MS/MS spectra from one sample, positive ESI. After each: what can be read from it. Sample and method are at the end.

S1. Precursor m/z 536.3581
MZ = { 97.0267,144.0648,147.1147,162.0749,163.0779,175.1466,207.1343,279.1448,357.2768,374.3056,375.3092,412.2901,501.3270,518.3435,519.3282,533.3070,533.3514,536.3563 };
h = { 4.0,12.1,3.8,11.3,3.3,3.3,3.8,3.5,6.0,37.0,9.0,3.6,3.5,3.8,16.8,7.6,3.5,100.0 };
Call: Best ion formula, uncertain: C30H50NO7+. Estimated probability 0.57. RT = 3.5 min.
Peak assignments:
- 536.3563 C30H50NO7+ (precursor)
- 519.3282 C30H47O7+ (loss of NH3)
- 518.3435 C30H48NO6+ (loss of H2O)
- 357.2768 C24H37O2+
- 175.1466 C13H19+
- 162.0749 C6H12NO4+
- 147.1147 C11H15+
- 144.0648 C6H10NO3+
- 97.0267 C5H5O2+

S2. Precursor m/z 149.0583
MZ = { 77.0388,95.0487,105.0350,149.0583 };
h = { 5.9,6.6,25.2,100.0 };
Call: Best ion formula, uncertain: C9H9O2+. Possibly formed in the source. RT = 3.5 min

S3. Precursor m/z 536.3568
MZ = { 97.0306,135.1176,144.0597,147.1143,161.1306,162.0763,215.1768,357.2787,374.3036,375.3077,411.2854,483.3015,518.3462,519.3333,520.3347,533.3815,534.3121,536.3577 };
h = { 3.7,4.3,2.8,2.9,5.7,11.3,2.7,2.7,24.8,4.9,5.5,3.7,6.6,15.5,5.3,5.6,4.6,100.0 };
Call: Best ion formula, uncertain: C30H50NO7+. RT = 3.5 min

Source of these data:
Organism or sample type: Homo sapiens
Mass spectrometer: maXis
Sample: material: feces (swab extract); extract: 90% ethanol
Dataset: AMG 500 09202016
Tags: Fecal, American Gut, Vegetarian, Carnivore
